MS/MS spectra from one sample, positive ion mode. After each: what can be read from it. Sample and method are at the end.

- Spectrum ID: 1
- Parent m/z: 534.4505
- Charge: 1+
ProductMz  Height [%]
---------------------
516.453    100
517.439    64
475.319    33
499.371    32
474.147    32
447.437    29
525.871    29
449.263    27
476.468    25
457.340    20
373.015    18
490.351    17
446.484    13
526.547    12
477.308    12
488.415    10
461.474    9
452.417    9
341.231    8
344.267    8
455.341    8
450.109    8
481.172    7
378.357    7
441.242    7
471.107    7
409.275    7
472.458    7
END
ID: Best ion formula, uncertain: C33H60NO4+. This scan alone may not settle the call. Much of the strong signal is not assigned to this ion. Observed at 14.9 min.

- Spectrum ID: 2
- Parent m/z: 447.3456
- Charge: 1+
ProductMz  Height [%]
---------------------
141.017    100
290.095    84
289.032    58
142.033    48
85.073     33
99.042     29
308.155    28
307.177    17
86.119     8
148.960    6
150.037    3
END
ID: Best ion formula, uncertain: C28H47O4+. This scan alone may not settle the call. Much of the strong signal is not assigned to this ion. Observed at 15.2 min.

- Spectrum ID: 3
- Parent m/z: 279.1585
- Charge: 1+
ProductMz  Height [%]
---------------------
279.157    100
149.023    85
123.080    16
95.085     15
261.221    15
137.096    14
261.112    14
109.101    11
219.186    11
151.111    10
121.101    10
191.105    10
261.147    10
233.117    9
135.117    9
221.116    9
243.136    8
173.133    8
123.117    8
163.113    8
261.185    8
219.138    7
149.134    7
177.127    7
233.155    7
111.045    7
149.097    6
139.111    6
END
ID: C16H23O4+; most likely C16H22O4 as [M+H]+. No structure assigned. Observed at 15.3 min.
Ranked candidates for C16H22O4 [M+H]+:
  Dibutyl phthalate, CCCCOC(=O)c1ccccc1C(=O)OCCCC: 0.29
  Octyl hydrogen phthalate, CCCCCCCCOC(=O)c1ccccc1C(=O)O: 0.10
  something else: 0.61
Assigned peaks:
  279.157 C16H23O4+ (precursor)
  261.147 C16H21O3+ (H2O lost)
  243.136 C16H19O2+ (2 H2O lost)
  233.155 C15H21O2+ (CH2O2 lost)
  233.117 C14H17O3+ (C2H6O lost)
  221.116 C13H17O3+ (C3H6O lost)
  219.138 C14H19O2+ (C2H4O2 lost)
  177.127 C12H17O+ (C4H6O3 lost)
  173.133 C13H17+ (C3H6O4 lost)
  163.113 C11H15O+ (C5H8O3 lost)
  151.111 C10H15O+ (C6H8O3 lost)
  149.134 C11H17+ (C5H6O4 lost)
  149.097 C10H13O+ (C6H10O3 lost)
  149.023 C8H5O3+ (C8H18O lost)
  139.111 C9H15O+ (C7H8O3 lost)
  137.096 C9H13O+ (C7H10O3 lost)
  135.117 C10H15+ (C6H8O4 lost)
  123.117 C9H15+ (C7H8O4 lost)
  123.080 C8H11O+ (C8H12O3 lost)
  121.101 C9H13+ (C7H10O4 lost)
  111.045 C6H7O2+ (C10H16O2 lost)
  109.101 C8H13+ (C8H10O4 lost)
  95.085 C7H11+ (C9H12O4 lost)

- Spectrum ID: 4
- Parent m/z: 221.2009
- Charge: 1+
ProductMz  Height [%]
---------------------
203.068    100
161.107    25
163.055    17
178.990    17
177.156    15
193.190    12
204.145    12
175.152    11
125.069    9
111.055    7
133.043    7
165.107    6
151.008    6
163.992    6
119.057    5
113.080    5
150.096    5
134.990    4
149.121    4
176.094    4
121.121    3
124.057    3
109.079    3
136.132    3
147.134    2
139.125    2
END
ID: No annotation. Observed at 15.1 min.

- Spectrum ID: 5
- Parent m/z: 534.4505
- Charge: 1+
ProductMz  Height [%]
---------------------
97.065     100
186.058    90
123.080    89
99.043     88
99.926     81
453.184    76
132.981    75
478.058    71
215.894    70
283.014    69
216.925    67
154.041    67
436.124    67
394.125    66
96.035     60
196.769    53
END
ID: Best ion formula, uncertain: C33H60NO4+. This scan alone may not settle the call. Much of the strong signal is not assigned to this ion. Observed at 15.1 min.

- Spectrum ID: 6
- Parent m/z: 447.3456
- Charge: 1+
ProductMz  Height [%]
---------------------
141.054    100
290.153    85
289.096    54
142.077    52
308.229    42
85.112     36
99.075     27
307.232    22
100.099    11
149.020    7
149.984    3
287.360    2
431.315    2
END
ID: Best ion formula, uncertain: C28H47O4+. Observed at 15.1 min.

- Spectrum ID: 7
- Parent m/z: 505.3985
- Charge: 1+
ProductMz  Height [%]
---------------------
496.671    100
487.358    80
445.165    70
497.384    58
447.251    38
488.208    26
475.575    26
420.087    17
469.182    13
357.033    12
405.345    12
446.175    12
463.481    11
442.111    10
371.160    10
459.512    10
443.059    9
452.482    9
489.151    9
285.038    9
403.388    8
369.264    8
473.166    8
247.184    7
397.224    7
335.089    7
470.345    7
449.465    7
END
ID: Best ion formula, uncertain: C30H53N2O4+. This scan alone may not settle the call. Much of the strong signal is not assigned to this ion. Observed at 15.4 min.

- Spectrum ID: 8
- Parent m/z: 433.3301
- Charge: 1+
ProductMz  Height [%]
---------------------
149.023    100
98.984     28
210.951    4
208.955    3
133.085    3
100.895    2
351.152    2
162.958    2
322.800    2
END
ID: Best ion formula, uncertain: C27H45O4+. Observed at 15.2 min.
Ranked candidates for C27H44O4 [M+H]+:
  2-O-decyl 1-O-nonyl benzene-1,2-dicarboxylate, CCCCCCCCCCOC(=O)c1ccccc1C(=O)OCCCCCCCCC: 0.16
  something else: 0.84
Assigned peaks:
  149.023 C8H5O3+

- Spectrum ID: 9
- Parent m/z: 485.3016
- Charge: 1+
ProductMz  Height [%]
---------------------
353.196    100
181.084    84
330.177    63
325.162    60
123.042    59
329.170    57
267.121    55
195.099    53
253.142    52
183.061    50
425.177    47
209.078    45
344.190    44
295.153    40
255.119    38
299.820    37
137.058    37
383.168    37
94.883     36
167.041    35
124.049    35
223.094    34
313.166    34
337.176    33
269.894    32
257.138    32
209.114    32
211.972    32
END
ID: Best ion formula, uncertain: C28H46KO4+. This ion alone may not settle the call. Observed at 15.3 min.

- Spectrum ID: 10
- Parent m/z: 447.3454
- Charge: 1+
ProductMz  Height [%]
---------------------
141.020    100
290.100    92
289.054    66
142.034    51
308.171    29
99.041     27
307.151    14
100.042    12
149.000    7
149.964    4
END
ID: Best ion formula, uncertain: C28H47O4+. This scan alone may not settle the call. Much of the strong signal is not assigned to this ion. Observed at 15.4 min.

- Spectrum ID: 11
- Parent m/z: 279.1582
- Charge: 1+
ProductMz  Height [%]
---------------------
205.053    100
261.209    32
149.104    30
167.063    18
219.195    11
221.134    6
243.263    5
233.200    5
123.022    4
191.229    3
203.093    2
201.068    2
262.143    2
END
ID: Ion formula C16H23O4+; adduct and structure open. This scan alone may not settle the call. Much of the strong signal is not assigned to this ion. Observed at 15.2 min.

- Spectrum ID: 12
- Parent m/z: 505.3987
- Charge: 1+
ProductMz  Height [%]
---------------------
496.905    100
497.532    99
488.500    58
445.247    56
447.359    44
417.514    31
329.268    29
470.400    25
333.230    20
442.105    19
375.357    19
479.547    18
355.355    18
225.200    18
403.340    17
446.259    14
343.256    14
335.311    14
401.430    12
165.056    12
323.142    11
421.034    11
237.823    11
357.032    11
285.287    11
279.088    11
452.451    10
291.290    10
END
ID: Best ion formula, uncertain: C30H53N2O4+. This scan alone may not settle the call. Much of the strong signal is not assigned to this ion. Observed at 15.2 min.

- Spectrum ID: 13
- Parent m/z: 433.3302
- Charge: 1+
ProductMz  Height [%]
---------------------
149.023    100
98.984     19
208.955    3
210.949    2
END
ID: Best ion formula, uncertain: C27H45O4+. Observed at 15.1 min.
Ranked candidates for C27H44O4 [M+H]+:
  2-O-decyl 1-O-nonyl benzene-1,2-dicarboxylate, CCCCCCCCCCOC(=O)c1ccccc1C(=O)OCCCCCCCCC: 0.16
  something else: 0.84
Assigned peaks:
  149.023 C8H5O3+

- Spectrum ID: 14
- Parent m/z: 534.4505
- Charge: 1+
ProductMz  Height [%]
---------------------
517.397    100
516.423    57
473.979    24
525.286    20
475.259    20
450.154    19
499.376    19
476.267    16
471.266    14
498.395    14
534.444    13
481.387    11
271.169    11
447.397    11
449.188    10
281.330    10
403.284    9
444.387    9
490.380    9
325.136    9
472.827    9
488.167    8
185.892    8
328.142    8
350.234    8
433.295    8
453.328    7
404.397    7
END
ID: Best ion formula, uncertain: C33H60NO4+. This scan alone may not settle the call. Much of the strong signal is not assigned to this ion. Observed at 15.1 min.

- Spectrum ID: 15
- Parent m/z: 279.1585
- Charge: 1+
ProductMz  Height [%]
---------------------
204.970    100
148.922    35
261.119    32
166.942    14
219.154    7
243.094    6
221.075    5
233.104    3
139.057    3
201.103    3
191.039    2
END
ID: Ion formula C16H23O4+; adduct and structure open. This scan alone may not settle the call. Much of the strong signal is not assigned to this ion. Observed at 15.3 min.

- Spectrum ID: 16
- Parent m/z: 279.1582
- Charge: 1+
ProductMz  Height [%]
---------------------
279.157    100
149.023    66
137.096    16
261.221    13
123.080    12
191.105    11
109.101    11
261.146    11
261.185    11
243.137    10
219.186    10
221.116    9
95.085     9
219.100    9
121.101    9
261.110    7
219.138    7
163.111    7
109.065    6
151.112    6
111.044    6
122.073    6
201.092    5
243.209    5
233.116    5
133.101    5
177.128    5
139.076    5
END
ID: C16H23O4+; most likely C16H22O4 as [M+H]+. No structure assigned. Observed at 15.0 min.
Ranked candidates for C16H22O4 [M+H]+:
  Dibutyl phthalate, CCCCOC(=O)c1ccccc1C(=O)OCCCC: 0.16
  Octyl hydrogen phthalate, CCCCCCCCOC(=O)c1ccccc1C(=O)O: 0.05
  something else: 0.79
Assigned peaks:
  279.157 C16H23O4+ (precursor)
  243.137 C16H19O2+ (2 H2O lost)
  233.116 C14H17O3+ (C2H6O lost)
  221.116 C13H17O3+ (C3H6O lost)
  219.138 C14H19O2+ (C2H4O2 lost)
  219.100 C13H15O3+ (C3H8O lost)
  201.092 C13H13O2+ (C3H10O2 lost)
  191.105 C12H15O2+ (C4H8O2 lost)
  177.128 C12H17O+ (C4H6O3 lost)
  163.111 C11H15O+ (C5H8O3 lost)
  151.112 C10H15O+ (C6H8O3 lost)
  149.023 C8H5O3+ (C8H18O lost)
  139.076 C8H11O2+ (C8H12O2 lost)
  137.096 C9H13O+ (C7H10O3 lost)
  133.101 C10H13+ (C6H10O4 lost)
  123.080 C8H11O+ (C8H12O3 lost)
  121.101 C9H13+ (C7H10O4 lost)
  111.044 C6H7O2+ (C10H16O2 lost)
  109.101 C8H13+ (C8H10O4 lost)
  109.065 C7H9O+ (C9H14O3 lost)
  95.085 C7H11+ (C9H12O4 lost)

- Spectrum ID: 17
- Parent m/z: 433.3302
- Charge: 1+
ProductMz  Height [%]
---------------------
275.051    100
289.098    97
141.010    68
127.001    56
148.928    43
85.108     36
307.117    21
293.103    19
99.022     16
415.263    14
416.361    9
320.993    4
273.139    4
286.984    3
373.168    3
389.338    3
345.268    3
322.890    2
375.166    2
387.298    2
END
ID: Best ion formula, uncertain: C27H45O4+. This scan alone may not settle the call. Much of the strong signal is not assigned to this ion. Observed at 15.1 min.

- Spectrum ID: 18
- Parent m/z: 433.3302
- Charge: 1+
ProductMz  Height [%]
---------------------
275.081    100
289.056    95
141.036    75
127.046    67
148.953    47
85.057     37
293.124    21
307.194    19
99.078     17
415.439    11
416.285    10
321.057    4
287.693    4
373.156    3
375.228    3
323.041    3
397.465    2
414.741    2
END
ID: Best ion formula, uncertain: C27H45O4+. This scan alone may not settle the call. Much of the strong signal is not assigned to this ion. Observed at 14.9 min.

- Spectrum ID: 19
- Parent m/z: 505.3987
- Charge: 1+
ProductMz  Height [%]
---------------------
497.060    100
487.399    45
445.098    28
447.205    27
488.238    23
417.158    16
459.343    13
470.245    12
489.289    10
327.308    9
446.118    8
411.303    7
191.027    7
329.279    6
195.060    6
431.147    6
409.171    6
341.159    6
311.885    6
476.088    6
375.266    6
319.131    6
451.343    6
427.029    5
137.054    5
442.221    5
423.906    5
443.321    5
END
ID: Best ion formula, uncertain: C30H53N2O4+. This scan alone may not settle the call. Much of the strong signal is not assigned to this ion. Observed at 15.1 min.

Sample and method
MS platform: LTQ Velos ETD
Study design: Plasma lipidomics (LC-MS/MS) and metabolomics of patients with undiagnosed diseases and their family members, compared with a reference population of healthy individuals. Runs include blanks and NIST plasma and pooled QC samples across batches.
Run type: blank
Method: LC-MS/MS lipidomics, positive mode
Project: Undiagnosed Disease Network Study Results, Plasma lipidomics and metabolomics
